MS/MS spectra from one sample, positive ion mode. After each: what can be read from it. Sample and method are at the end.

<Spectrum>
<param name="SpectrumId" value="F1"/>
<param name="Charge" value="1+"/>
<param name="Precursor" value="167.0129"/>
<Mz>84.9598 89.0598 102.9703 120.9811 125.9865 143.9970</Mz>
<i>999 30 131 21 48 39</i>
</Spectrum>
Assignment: Likely inorganic or metal-containing ion. Confidence 0.80. Retention time: 210 s.

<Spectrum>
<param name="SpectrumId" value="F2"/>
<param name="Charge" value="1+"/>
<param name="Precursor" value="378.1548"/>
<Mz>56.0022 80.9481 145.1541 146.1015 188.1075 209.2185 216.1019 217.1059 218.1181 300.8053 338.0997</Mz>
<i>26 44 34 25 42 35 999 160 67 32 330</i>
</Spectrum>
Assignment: Tentative composition C19H24NO7+. Confidence 0.61. Retention time: 212 s.
Peaks:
m/z 188.1075 C12H14NO+
m/z 216.1019 C13H14NO2+
m/z 218.1181 C13H16NO2+

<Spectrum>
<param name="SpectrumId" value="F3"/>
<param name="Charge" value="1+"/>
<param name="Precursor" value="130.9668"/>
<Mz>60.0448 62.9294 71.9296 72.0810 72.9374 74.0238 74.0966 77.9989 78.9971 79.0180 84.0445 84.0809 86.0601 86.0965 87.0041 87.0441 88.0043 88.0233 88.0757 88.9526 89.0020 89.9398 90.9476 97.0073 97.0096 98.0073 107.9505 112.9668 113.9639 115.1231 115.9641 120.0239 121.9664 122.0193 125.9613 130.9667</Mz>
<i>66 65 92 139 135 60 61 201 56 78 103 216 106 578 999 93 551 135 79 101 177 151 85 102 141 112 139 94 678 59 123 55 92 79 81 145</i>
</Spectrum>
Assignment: Not annotated. Retention time: 212 s.

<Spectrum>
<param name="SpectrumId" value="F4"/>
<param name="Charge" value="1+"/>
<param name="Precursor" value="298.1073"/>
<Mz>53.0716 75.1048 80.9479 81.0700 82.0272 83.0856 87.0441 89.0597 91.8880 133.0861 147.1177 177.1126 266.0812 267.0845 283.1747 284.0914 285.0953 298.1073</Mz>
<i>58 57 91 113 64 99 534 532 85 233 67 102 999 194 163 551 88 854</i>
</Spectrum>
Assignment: Tentative composition C17H16NO4+. Confidence 0.81. Retention time: 214 s.
Peaks:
m/z 81.0700 C6H9+
m/z 87.0441 C4H7O2+
m/z 266.0812 C16H12NO3+ (CH4O lost)
m/z 284.0914 C16H14NO4+ (CH2 lost)
m/z 298.1073 C17H16NO4+ precursor

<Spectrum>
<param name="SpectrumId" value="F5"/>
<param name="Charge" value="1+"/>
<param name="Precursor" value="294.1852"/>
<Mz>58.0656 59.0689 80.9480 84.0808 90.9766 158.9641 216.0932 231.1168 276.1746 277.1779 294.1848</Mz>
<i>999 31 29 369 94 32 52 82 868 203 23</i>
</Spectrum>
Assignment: [M+H]+ of C20H23NO; a weak lead is E-10-Hydroxyamitriptyline, CN(C)CCC=C1c2ccccc2CC(O)c2ccccc21 or something close to it. Class: Dibenzocycloheptenes. Confidence 0.51. Retention time: 214 s.
Candidates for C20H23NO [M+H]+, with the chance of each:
E-10-Hydroxyamitriptyline, CN(C)CCC=C1c2ccccc2CC(O)c2ccccc21 (41%)
CN(C)CCCC1(O)c2ccccc2C=Cc2ccccc21 (5%)
something else (54%)
Peaks:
m/z 58.0656 C3H8N+
m/z 84.0808 C5H10N+
m/z 231.1168 C18H15+ (C2H9NO lost)
m/z 276.1746 C20H22N+ (H2O lost)
m/z 294.1848 C20H24NO+ precursor

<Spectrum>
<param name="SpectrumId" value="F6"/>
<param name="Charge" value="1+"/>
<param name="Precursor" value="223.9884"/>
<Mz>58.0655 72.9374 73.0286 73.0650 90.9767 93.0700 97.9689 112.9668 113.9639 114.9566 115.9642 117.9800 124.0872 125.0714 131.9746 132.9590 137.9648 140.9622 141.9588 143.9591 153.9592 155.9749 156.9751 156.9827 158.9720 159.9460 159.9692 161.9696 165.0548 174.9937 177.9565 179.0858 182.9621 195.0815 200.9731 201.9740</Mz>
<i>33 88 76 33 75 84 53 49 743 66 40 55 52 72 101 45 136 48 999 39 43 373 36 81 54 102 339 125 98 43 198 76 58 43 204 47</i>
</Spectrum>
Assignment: Likely inorganic or metal-containing ion. Confidence 0.80. Retention time: 215 s.

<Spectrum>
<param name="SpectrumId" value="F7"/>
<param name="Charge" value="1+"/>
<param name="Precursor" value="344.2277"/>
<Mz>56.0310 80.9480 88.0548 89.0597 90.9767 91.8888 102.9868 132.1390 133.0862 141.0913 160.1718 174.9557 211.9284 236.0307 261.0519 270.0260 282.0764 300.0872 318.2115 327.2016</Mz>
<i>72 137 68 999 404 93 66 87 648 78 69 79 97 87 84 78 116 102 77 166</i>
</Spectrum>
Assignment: [M+NH4]+ of C14H30O8, probably heptaethylene glycol, OCCOCCOCCOCCOCCOCCOCCO. Class: Organooxygen compounds. This scan alone may not settle the call. Confidence 0.89. Retention time: 216 s.
Candidates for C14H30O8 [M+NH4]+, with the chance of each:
heptaethylene glycol, OCCOCCOCCOCCOCCOCCOCCO (89%)
something else (11%)
Peaks:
m/z 89.0597 C4H9O2+
m/z 133.0862 C6H13O3+
m/z 141.0913 C8H13O2+
m/z 327.2016 C14H31O8+ (NH3 lost)

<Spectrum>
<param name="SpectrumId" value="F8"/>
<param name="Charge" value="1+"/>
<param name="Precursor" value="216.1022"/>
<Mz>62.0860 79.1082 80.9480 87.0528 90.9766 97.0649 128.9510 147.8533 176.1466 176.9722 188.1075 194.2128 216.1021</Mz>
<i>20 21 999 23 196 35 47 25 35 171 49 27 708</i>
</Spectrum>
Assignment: Tentative composition C13H14NO2+. This ion alone may not settle the call. Some main peaks are unassigned, so the spectrum may be mixed. Retention time: 220 s.

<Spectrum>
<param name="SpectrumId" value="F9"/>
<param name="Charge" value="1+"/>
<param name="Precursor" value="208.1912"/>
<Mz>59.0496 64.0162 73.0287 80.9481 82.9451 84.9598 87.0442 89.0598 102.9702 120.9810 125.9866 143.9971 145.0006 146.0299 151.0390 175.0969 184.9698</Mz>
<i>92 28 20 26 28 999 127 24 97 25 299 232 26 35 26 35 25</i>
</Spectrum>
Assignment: Tentative composition C10H26NO3+. This scan alone may not settle the call. Some main peaks are unassigned, so the spectrum may be mixed. Retention time: 220 s.

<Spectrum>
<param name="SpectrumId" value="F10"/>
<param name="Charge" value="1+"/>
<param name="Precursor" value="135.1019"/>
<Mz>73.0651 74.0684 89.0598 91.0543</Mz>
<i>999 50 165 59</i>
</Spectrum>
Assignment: [M+H]+ of C6H14O3; best candidate, uncertain: 2-(2-Ethoxyethoxy)ethanol, CCOCCOCCO. Class: Organooxygen compounds. Confidence 0.51. Retention time: 221 s.
Candidates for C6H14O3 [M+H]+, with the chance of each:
2-(2-Ethoxyethoxy)ethanol, CCOCCOCCO (51%)
something else (49%)
Peaks:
m/z 73.0651 C4H9O+ (C2H6O2 lost)
m/z 89.0598 C4H9O2+ (C2H6O lost)

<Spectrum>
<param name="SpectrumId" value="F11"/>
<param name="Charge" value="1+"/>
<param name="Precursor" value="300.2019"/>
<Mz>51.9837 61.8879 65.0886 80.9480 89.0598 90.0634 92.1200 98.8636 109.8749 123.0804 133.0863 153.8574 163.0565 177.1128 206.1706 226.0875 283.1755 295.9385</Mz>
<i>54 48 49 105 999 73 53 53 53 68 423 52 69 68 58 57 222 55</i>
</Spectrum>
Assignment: [M+NH4]+ of C12H26O7, probably Hexaethylene glycol, OCCOCCOCCOCCOCCOCCO. Class: Organooxygen compounds. This scan alone may not settle the call. Confidence 0.90. Retention time: 225 s.
Candidates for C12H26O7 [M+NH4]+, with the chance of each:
Hexaethylene glycol, OCCOCCOCCOCCOCCOCCO (90%)
something else (10%)
Peaks:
m/z 89.0598 C4H9O2+
m/z 123.0804 C8H11O+
m/z 133.0863 C6H13O3+
m/z 283.1755 C12H27O7+ (NH3 lost)

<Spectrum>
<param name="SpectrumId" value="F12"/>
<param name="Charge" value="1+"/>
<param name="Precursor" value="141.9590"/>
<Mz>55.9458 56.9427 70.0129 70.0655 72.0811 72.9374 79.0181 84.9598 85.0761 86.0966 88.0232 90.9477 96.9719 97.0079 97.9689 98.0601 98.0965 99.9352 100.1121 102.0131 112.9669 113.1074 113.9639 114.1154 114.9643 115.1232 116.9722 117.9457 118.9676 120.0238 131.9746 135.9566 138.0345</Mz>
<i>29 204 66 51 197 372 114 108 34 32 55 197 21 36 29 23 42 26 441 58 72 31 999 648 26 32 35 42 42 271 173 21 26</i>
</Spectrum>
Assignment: Likely inorganic or metal-containing ion. Confidence 0.80. Retention time: 225 s.

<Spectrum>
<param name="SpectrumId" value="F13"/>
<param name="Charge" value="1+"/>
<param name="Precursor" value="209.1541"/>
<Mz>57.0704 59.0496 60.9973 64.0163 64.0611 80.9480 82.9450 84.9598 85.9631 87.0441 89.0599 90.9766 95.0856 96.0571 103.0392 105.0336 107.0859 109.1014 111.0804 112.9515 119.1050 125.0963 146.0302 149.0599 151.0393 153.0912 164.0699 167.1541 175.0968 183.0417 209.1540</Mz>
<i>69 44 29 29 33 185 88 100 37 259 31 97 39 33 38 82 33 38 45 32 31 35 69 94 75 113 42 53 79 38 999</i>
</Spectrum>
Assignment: Tentative composition C13H21O2+. This scan alone may not settle the call. Retention time: 225 s.

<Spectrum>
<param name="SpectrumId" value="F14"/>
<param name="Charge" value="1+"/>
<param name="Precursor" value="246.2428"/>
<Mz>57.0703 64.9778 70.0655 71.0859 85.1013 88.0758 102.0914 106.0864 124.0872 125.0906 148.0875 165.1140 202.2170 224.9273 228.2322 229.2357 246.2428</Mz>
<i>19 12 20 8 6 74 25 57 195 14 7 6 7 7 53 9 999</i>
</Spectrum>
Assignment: Ion formula C14H32NO2+; adduct and structure open. Class: Fatty Acyls. Confidence 1.00. Retention time: 226 s.
Peaks:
m/z 57.0703 C4H9+
m/z 228.2322 C14H30NO+ (H2O lost)
m/z 246.2428 C14H32NO2+ precursor

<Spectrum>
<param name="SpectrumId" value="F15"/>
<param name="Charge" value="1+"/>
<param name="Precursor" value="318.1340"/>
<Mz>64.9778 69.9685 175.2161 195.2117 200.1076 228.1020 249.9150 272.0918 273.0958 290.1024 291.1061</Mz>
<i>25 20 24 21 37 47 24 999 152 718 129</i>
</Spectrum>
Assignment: C17H20NO5+; most likely C17H19NO5 as [M+H]+. No structure assigned. Confidence 0.87. Retention time: 227 s.
Peaks:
m/z 228.1020 C14H14NO2+ (C3H6O3 lost)
m/z 272.0918 C15H14NO4+ (C2H6O lost)
m/z 290.1024 C15H16NO5+ (C2H4 lost)

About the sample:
Instrument: Q Exactive
Study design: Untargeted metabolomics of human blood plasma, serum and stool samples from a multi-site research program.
Sample: run type: standard
Title: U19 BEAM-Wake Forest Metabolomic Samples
Tags: Serum, Plasma, Fecal
Accession: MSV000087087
